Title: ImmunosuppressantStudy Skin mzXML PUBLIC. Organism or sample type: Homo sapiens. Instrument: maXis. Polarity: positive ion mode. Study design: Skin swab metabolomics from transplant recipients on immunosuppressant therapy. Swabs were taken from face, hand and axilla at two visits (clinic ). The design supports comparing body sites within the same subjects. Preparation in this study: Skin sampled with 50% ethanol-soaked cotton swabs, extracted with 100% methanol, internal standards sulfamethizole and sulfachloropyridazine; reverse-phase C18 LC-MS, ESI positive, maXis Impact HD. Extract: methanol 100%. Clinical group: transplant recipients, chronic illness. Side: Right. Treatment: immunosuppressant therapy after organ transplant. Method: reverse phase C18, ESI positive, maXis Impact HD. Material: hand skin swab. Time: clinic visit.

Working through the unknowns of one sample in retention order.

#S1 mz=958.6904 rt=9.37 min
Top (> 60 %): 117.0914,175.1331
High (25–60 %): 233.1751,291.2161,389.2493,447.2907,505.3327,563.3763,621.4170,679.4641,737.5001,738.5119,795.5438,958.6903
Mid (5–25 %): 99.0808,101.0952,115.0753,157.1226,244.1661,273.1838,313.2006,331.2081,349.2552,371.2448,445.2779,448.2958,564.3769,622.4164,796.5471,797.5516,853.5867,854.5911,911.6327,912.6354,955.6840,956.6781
Low-mass fragments fit 117.0914 C6H13O2+, 99.0808 C6H11O+.

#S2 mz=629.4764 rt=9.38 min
Top (> 60 %): 317.1734
High (25–60 %): 629.4751 [precursor]
Mid (5–25 %): 315.1553 [C17H24NaO4+],318.1776,345.2059,347.2193 [C19H32NaO4+],627.4636
Low (≤ 5 %): 133.0999,167.0744,197.0779,313.2772,319.1821,346.2082,348.2261,349.2317,359.2162,371.2437,389.2556,575.5061,626.5148
Best ion formula, uncertain: C37H66NaO6+. This ion alone may not settle the call. Confidence 0.68.

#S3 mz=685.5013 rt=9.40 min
Top (> 60 %): 401.2294 [C22H34NaO5+]
High (25–60 %): 402.2338,685.4995 [precursor]
Mid (5–25 %): 429.2566,431.2731,683.4821
Low (≤ 5 %): 133.0996,163.1131,249.1090,291.1645,309.1699,311.1460,317.1701,373.1933,375.2098,385.2232,399.2139 [C22H32NaO5+],403.2410,405.2173,427.2490,430.2670,682.7948,683.4165
Best ion formula, uncertain: C40H70NaO7+. Confidence 0.64.

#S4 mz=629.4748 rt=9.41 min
Top (> 60 %): 317.1723 [C17H26NaO4+]
Mid (5–25 %): 318.1772,345.1992,347.2193 [C19H32NaO4+],348.2215,629.4713 [precursor]
Low (≤ 5 %): 315.1563,319.1783,349.2224,375.2507,627.4520
Best ion formula, uncertain: C37H66NaO6+. This ion alone may not settle the call. Confidence 0.69.

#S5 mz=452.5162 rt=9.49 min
Top (> 60 %): 452.5165 [precursor]
Mid (5–25 %): 184.2040,312.3610 [C21H46N+ (C10H20 lost)]
Low (≤ 5 %): 172.2071 [C11H26N+],181.0479,185.2097,239.0817,251.0890,256.3039,270.3153 [C18H40N+ (C13H26 lost)],271.3247,278.1795,284.1236,310.3453 [C21H44N+ (C10H22 lost)],311.3497,312.3204,313.3664,314.3623,367.2123,393.2392,411.2390,450.2722
Tentatively tris-decyl(methyl)azanium, CCCCCCCCCC[N+](C)(CCCCCCCCCC)CCCCCCCCCC or a related isomer (C31H66N, [M]+). This scan alone may not settle the call. Confidence 0.50.
Candidates for C31H66N [M]+, with the chance of each: tris-decyl(methyl)azanium, CCCCCCCCCC[N+](C)(CCCCCCCCCC)CCCCCCCCCC, p=50% | decyl(triheptyl)azanium, CCCCCCCCCC[N+](CCCCCCC)(CCCCCCC)CCCCCCC, p=3% | other, p=47%

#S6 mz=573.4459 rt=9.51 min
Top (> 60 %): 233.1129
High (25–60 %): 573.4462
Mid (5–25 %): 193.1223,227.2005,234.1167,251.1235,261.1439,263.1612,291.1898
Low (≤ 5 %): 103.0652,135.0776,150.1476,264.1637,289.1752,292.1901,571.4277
Candidate ion formulas, none certain: C31H61N2O7+ (79% of fragment height).

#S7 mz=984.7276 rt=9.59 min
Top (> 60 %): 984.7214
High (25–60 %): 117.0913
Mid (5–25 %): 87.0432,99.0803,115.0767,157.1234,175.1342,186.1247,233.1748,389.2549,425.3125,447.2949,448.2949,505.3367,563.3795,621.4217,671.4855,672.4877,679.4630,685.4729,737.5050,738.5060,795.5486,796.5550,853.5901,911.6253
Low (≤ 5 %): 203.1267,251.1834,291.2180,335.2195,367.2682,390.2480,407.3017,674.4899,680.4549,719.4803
Low-mass fragments fit 157.1234 C9H17O2+, 117.0913 C6H13O2+, 87.0432 C4H7O2+.

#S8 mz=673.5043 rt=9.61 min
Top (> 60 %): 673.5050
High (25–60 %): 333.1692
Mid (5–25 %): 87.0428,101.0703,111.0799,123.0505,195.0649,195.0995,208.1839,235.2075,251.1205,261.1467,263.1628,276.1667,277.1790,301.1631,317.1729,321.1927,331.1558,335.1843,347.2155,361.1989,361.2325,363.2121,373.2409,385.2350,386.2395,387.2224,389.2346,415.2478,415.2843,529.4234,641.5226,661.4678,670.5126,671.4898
Low-mass fragments fit 101.0703 C4H9N2O+.
